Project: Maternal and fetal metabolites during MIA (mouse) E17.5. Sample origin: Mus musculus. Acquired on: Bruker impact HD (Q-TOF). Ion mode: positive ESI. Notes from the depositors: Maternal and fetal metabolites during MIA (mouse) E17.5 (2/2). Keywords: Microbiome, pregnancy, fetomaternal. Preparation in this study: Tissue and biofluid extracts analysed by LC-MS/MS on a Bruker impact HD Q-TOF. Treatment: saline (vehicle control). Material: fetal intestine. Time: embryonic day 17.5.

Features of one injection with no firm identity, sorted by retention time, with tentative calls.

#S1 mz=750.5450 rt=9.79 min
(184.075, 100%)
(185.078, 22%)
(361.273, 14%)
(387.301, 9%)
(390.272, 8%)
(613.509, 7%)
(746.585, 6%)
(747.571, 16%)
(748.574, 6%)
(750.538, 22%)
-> C43H77NO7P+; most likely C43H76NO7P as [M+H]+. No structure assigned.
Peaks:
  750.538: precursor
  387.301: C22H44O3P+
  361.273: C23H37O3+
  184.075: C12H10NO+

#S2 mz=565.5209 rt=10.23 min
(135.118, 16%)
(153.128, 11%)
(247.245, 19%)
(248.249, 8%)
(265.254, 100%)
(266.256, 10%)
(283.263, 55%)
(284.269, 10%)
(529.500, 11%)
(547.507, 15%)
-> Ion formula probably C36H69O4+. This scan alone may not settle the call.
Peaks:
  547.507: C36H67O3+ (H2O lost)
  529.500: C36H65O2+ (2 H2O lost)
  283.263: C18H35O2+
  265.254: C18H33O+
  153.128: C10H17O+

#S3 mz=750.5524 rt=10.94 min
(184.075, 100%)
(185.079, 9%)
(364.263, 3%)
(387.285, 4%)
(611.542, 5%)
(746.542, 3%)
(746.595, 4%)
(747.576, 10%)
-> Tentatively palmitoyl monothiophosphatidylcholine, CCCCCCCCCCCCCCCC(=O)OCC(COP(=O)([O-])OCC[N+](C)(C)C)SC(=O)CCCCCCCCCCCCCCC or a related isomer (C40H80NO7PS, [M+H]+). This scan alone may not settle the call.
Chance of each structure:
  palmitoyl monothiophosphatidylcholine, CCCCCCCCCCCCCCCC(=O)OCC(COP(=O)([O-])OCC[N+](C)(C)C)SC(=O)CCCCCCCCCCCCCCC as [M+H]+ (24%)
  palmitoyl monothiophosphatidylcholine, CCCCCCCCCCCCCCCC(=O)OCC(COP(=O)(O)OCC[N+](C)(C)C)SC(=O)CCCCCCCCCCCCCCC as [M]+ (18%)
  something else (58%)
Peaks:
  611.542: C38H75O3S+ (C2H6NO4P lost)
  184.075: C5H15NO4P+

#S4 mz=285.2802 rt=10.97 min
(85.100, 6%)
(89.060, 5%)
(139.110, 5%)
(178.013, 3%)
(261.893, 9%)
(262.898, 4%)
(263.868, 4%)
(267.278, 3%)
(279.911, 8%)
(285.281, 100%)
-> Ion formula probably C18H37O2+. This scan alone may not settle the call.

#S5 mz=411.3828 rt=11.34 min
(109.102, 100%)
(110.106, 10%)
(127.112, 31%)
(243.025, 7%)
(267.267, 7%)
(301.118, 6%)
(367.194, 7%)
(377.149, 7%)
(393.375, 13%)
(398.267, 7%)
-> Ion formula probably C26H51O3+.
Peaks:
  393.375: C26H49O2+ (H2O lost)
  127.112: C8H15O+
  109.102: C8H13+

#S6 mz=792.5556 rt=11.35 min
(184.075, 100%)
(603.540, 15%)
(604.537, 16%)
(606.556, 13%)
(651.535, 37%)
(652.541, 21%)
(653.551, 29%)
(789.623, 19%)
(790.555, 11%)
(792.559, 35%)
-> The ion is C45H79NO8P+. This scan alone may not settle the call.

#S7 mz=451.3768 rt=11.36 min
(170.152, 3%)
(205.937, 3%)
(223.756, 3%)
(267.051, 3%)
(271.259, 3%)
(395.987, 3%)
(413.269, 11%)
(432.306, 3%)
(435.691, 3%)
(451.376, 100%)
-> Ion formula probably C26H52NaO4+. Another ion of the same compound would help confirm this.

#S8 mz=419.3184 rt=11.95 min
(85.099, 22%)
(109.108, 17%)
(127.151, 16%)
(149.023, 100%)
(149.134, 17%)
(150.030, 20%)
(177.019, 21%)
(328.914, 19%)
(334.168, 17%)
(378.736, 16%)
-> The ion is C26H43O4+. This scan alone may not settle the call. Some main peaks are unassigned, so the spectrum may be mixed.

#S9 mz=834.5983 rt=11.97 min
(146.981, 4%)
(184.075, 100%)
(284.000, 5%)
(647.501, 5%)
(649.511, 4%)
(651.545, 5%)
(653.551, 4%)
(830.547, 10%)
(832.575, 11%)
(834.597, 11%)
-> Ion formula probably C48H85NO8P+.

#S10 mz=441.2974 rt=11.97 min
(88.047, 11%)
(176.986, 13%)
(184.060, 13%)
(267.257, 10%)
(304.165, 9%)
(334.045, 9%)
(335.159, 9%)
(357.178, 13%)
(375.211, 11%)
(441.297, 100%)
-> Ion formula probably C26H42NaO4+. This scan alone may not settle the call.

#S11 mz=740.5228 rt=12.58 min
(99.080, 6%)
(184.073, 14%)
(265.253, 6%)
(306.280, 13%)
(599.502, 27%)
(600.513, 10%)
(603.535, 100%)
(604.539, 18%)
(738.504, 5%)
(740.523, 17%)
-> Ion formula probably C41H75NO8P+.
Peaks:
  740.523: precursor
  603.535: C39H71O4+ (C2H4NO4P lost)
  600.513: C35H71NO4P+ (C6H4O4 lost)
  599.502: C39H67O4+ (C2H8NO4P lost)
  306.280: C20H36NO+
  265.253: C18H33O+
  184.073: C5H15NO4P+
  99.080: C6H11O+

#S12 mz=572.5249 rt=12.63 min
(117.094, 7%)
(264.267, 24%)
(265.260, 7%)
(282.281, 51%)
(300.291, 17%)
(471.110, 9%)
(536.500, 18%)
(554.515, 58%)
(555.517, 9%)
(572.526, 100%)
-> Likely the lipid Cer 34:0;O4 (C34H69NO5, [M+H]+).
Peaks:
  572.526: precursor
  554.515: C34H68NO4+ (H2O lost)
  300.291: C18H38NO2+
  282.281: C18H36NO+

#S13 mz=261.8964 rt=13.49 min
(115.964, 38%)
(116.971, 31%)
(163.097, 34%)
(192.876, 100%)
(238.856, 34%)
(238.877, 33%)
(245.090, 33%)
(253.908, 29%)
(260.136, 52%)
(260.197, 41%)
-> Likely inorganic or metal-containing ion.

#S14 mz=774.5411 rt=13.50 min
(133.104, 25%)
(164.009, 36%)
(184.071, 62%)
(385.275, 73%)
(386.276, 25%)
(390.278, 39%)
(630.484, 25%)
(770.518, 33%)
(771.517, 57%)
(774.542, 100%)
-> The ion is C45H77NO7P+. This scan alone may not settle the call.

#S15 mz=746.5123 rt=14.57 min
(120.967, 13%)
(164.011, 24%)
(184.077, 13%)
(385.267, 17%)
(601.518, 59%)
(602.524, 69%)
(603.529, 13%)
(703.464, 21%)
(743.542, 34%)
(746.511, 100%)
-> Likely the lipid PE O-36:5 (C41H74NO7P, [M+Na]+). Another ion of the same compound would help confirm this.
Peaks:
  746.511: precursor
  184.077: C12H10NO+

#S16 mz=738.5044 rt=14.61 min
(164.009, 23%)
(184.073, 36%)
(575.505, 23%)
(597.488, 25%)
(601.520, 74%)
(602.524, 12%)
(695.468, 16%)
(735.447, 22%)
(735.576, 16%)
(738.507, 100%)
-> Ion formula probably C39H74NNaO8P+. Class: Glycerophospholipids.
Peaks:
  738.507: precursor
  164.009: C2H8NNaO4P+

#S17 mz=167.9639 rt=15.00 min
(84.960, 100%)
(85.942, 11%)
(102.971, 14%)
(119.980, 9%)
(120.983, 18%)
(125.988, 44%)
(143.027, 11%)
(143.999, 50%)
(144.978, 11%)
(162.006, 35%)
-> Likely inorganic or metal-containing ion.
